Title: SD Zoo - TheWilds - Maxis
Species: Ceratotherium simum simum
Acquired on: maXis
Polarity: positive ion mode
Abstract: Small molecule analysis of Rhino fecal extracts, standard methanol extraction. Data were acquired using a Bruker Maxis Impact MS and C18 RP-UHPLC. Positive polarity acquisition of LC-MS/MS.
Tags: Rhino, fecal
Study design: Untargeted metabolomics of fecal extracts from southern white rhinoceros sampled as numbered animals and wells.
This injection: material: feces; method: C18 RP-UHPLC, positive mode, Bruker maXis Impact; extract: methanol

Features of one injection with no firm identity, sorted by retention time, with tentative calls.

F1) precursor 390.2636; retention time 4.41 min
# top, above 70% of base peak
390.264 [C23H36NO4+ precursor]
# mid, 10-30%
272.201 [C18H26NO+]; 290.211 [C18H28NO2+]
# low, below 10%
101.061 [C5H9O2+]; 159.116; 160.114; 232.131; 246.152; 273.205; 291.214
Tentative composition C23H36NO4+. A better scan would help confirm this.

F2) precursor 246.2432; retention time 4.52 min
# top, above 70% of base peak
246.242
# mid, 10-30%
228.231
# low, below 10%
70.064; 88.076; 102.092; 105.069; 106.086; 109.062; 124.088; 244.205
Composition C14H32NO2+; not identified further. A better scan would help confirm this.

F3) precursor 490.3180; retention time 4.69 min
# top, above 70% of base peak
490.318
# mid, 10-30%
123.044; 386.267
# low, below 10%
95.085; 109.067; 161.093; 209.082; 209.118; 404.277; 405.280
Tentative composition C28H44NO6+. A better scan would help confirm this.

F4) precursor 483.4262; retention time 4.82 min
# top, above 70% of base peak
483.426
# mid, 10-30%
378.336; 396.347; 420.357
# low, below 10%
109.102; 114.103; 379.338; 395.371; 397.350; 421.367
Formula: undetermined. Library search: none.

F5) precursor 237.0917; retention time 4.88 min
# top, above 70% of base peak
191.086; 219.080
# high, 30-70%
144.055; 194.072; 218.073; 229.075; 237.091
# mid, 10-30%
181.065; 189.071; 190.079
Mass differences fit H2O to 219.080, CH2O2 to 191.086. Candidate ion formulas, none certain: C16H13O2+ (48% of fragment height). If C16H13O2+: fragment formulas: 219.080 C16H11O+, 191.086 C15H11+, 181.065 C13H9O+. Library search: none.

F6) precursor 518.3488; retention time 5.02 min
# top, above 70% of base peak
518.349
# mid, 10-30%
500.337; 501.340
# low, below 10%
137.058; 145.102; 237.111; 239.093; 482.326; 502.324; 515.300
Tentative composition C30H48NO6+.

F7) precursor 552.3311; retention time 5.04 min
# top, above 70% of base peak
552.332 [C33H46NO6+ precursor]
# high, 30-70%
534.321 [C33H44NO5+]
# mid, 10-30%
535.319
# low, below 10%
123.081 [C8H11O+]; 387.234 [C27H31O2+]; 404.282; 423.246; 516.309; 549.367; 550.376
Tentative composition C33H46NO6+. A better scan would help confirm this.

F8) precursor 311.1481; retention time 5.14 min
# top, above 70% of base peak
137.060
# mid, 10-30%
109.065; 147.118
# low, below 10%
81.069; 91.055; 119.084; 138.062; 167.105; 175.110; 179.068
Low-mass fragments fit 147.118 C11H15+, 109.065 C7H9O+. Formula: undetermined. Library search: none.

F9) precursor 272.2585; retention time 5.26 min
# top, above 70% of base peak
254.249 [C16H32NO+]
# mid, 10-30%
100.076 [C5H10NO+]; 118.085; 255.250; 256.261; 272.260 [C16H34NO2+ precursor]
# low, below 10%
124.993; 140.997; 175.031; 187.026
Tentative composition C16H34NO2+. This ion alone may not settle the call.

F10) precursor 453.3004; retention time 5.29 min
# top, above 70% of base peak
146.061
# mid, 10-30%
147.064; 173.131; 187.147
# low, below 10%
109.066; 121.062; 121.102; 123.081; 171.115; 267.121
Low-mass fragments fit 123.081 C8H11O+, 121.102 C9H13+. Formula: undetermined. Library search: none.

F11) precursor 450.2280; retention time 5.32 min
# top, above 70% of base peak
146.060 [C9H8NO+]
# mid, 10-30%
147.064
# low, below 10%
91.054 [C7H7+]; 105.073; 157.016; 173.097 [C12H13O+]; 177.053; 191.070 [C11H11O3+]; 199.144; 211.096 [C11H15O4+]
Tentative composition C27H32NO5+.

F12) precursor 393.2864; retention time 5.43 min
# top, above 70% of base peak
376.259 [C21H34N3O3+]
# mid, 10-30%
302.184; 377.264
# low, below 10%
209.128; 292.202 [C16H26N3O2+]; 293.185
[M+NH4]+ of C21H33N3O3; best candidate, uncertain: CC(C)(C)C(=O)Nc1cc(NC(=O)C(C)(C)C)cc(NC(=O)C(C)(C)C)c1. Class: Benzene and substituted derivatives.
Chance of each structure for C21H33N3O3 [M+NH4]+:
- CC(C)(C)C(=O)Nc1cc(NC(=O)C(C)(C)C)cc(NC(=O)C(C)(C)C)c1: 66%
- N-[3,5-bis(2-methylbutanoylamino)phenyl]-2-methylbutanamide, CCC(C)C(=O)Nc1cc(NC(=O)C(C)CC)cc(NC(=O)C(C)CC)c1: 5%
- not listed: 29%

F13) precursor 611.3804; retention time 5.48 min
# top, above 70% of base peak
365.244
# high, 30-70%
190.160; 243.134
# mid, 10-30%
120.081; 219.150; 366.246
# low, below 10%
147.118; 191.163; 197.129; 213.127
Low-mass fragments fit 120.081 C8H10N+. Formula: undetermined. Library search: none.

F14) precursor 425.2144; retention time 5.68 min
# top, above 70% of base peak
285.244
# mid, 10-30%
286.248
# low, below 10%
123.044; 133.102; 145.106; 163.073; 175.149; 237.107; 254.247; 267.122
Low-mass fragments fit 133.102 C10H13+. Formula: undetermined. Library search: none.

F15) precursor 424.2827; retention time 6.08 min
# top, above 70% of base peak
252.269 [C17H34N+]
# mid, 10-30%
253.271; 270.281
# low, below 10%
109.100; 123.043; 155.012; 173.134 [C13H17+]; 237.112; 350.252; 424.281 [C20H43NO6P+ precursor]
Tentative composition C20H43NO6P+. A better scan would help confirm this.

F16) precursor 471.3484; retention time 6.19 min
# top, above 70% of base peak
299.259 [C18H35O3+]
# high, 30-70%
187.147; 189.165 [C14H21+]; 201.164 [C15H21+]
# mid, 10-30%
121.101 [C9H13+]; 133.102 [C10H13+]; 147.117 [C11H15+]; 149.132 [C11H17+]; 161.133 [C12H17+]; 173.133 [C13H17+]
Tentative composition C30H47O4+. A better scan would help confirm this.

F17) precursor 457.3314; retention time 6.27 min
# top, above 70% of base peak
173.133 [C13H17+]; 187.149 [C14H19+]; 233.154 [C15H21O2+]
# high, 30-70%
145.102 [C11H13+]; 147.117 [C11H15+]; 161.132 [C12H17+]; 185.134; 189.165 [C14H21+]; 393.314
# mid, 10-30%
175.149 [C13H19+]
Likely formula C29H44O4 ([M+H]+, ion C29H45O4+).
Chance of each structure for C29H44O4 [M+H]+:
- 30-Norhederagenin, C=C1CCC2(C(=O)O)CCC3(C)C(=CCC4C5(C)CCC(O)C(C)(CO)C5CCC43C)C2C1: 19%
- CC1CCCC2(C(=O)O)CCC3(C)C(=CCC4C5(C)CC(O)C(=O)C(C)(C)C5CCC43C)C12: 4%
- not listed: 77%

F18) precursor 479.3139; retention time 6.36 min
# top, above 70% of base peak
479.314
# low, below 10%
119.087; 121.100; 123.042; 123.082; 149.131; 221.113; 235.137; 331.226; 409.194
Composition C29H44NaO4+; not identified further. This ion alone may not settle the call.

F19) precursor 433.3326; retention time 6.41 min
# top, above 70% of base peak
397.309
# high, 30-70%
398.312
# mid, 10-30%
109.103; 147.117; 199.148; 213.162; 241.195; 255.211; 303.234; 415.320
Composition C27H45O4+; not identified further.

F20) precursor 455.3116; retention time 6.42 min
# top, above 70% of base peak
455.313 [C27H44NaO4+ precursor]
# high, 30-70%
98.984; 155.012
# mid, 10-30%
187.148 [C14H19+]; 189.163 [C14H21+]; 201.165 [C15H21+]; 233.154 [C15H21O2+]
# low, below 10%
119.085 [C9H11+]; 147.118 [C11H15+]; 177.164 [C13H21+]
Tentative composition C27H44NaO4+. A better scan would help confirm this.
Chance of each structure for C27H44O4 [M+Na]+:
- Calcitetrol, C=C1C(=CC=C2CCCC3(C)C2CCC3C(C)CCC(O)C(C)(C)O)CC(O)CC1O: 12%
- not listed: 88%

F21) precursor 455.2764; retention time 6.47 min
# top, above 70% of base peak
155.011
# mid, 10-30%
98.985; 145.103; 161.131; 187.149 [C14H19+]; 201.164 [C15H21+]; 203.177; 233.154 [C15H21O2+]; 247.168 [C14H24NaO2+]; 453.297
Tentative composition C26H40NaO5+. A better scan would help confirm this.

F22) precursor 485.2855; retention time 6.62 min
# top, above 70% of base peak
313.275 [C19H37O3+]
# mid, 10-30%
155.011 [C3H8O5P+]; 314.278
# low, below 10%
98.984 [H4O4P+]; 123.041; 137.057; 173.023; 197.076; 209.077; 419.179
Tentative composition C22H46O9P+. A better scan would help confirm this.

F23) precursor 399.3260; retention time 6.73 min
# top, above 70% of base peak
399.327 [C27H43O2+ precursor]
# high, 30-70%
95.086 [C7H11+]; 121.102 [C9H13+]; 133.101 [C10H13+]; 135.117 [C10H15+]; 147.118 [C11H15+]; 149.134 [C11H17+]; 161.132 [C12H17+]; 175.148 [C13H19+]; 215.180 [C16H23+]
Likely formula C27H46O4 ([M+H-2H2O]+, ion C27H43O2+). Class: Steroids and steroid derivatives.
Chance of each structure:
- 3beta,7beta-Dihydroxy-5beta-cholestan-26-oic acid, CC(CCCC(C)C1CCC2C3C(O)CC4CC(O)CCC4(C)C3CCC12C)C(=O)O as [M+H-2H2O]+: 21%
- 3-hydroxy-5-cholestenoic acid, CC(CCCC(C)C1CCC2C3CC=C4CC(O)CCC4(C)C3CCC12C)C(=O)O as [M+H-H2O]+: 20%
- not listed: 59%

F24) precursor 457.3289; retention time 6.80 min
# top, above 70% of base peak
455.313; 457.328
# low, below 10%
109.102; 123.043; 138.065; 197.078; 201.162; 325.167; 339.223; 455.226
Tentative composition C27H46NaO4+. A better scan would help confirm this.

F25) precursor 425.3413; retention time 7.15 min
# top, above 70% of base peak
189.163
# high, 30-70%
177.164 [C13H21+]; 201.164 [C15H21+]; 203.180 [C15H23+]
# mid, 10-30%
109.101 [C8H13+]; 147.117 [C11H15+]; 175.147; 191.180 [C14H23+]; 237.112; 355.215
Composition C29H45O2+; not identified further. Class: Prenol lipids.

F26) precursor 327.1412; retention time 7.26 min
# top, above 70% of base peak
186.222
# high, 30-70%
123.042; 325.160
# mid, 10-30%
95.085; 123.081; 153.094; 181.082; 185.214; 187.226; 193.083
Low-mass fragments fit 123.081 C8H11O+, 95.085 C7H11+. Formula: undetermined. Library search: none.

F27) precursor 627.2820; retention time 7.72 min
# top, above 70% of base peak
627.284
# high, 30-70%
540.275 [C34H38NO5+]; 541.276; 567.260 [C33H35N4O5+]
# mid, 10-30%
453.229; 468.251 [C26H34N3O5+]; 568.269; 583.297; 609.271 [C35H37N4O6+]; 624.035
Likely formula C35H38N4O7 ([M+H]+, ion C35H39N4O7+).
Chance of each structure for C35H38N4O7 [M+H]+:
- CCC1c2cc3[nH]c4c(c3C)C(=O)C(O)(C(=O)OC)c4c3nc(cc4[nH]c(cc(n2)C1C)c(C(C)=O)c4C)C(C)C3CCC(=O)O: 40%
- not listed: 60%

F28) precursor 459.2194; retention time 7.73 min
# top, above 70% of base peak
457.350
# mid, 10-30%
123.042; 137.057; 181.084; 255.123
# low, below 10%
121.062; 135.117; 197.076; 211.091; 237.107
Reads as magnesium adduct ion (MgC16H38N3O8Cl+). A better scan would help confirm this.

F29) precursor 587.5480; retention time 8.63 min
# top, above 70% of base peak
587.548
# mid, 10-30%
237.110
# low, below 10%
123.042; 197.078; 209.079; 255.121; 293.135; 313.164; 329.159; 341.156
Tentative composition C36H72N2NaO2+. This ion alone may not settle the call.

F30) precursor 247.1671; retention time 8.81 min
# top, above 70% of base peak
124.087 [C6H10N3+]
# mid, 10-30%
148.088 [C8H10N3+]; 165.115
# low, below 10%
83.060 [C4H7N2+]; 107.062; 125.090; 189.115
Tentative composition C12H19N6+.

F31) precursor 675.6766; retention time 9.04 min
# top, above 70% of base peak
338.343 [C22H44NO+]
# high, 30-70%
339.344
# mid, 10-30%
111.117 [C8H15+]; 123.042; 135.116 [C10H15+]; 181.084; 303.305 [C22H39+]; 321.314; 322.317
# low, below 10%
255.120
A weak lead: FA 22:1 amide, C22H43NO, [2M+H]+. This ion alone may not settle the call.

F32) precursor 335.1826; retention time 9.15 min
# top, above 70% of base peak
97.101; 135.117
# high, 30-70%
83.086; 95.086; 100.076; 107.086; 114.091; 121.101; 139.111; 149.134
Low-mass fragments fit 135.117 C10H15+, 121.101 C9H13+, 114.091 C6H12NO+, 107.086 C8H11+, 100.076 C5H10NO+, 97.101 C7H13+, 95.086 C7H11+. Formula: undetermined. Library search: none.

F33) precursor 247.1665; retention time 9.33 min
# top, above 70% of base peak
124.087 [C6H10N3+]
# mid, 10-30%
107.061 [C6H7N2+]; 148.088 [C8H10N3+]
# low, below 10%
83.060 [C4H7N2+]; 125.089; 165.111
Tentative composition C12H19N6+.

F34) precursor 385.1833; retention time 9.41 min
# top, above 70% of base peak
255.122 [C11H20NaO5+]
# high, 30-70%
121.062 [C6H10NaO+]; 123.042; 137.058; 183.063 [C7H12NaO4+]
# mid, 10-30%
164.082; 179.103; 181.085; 223.094 [C10H16NaO4+]; 237.109
Tentative composition C17H30NaO8+.
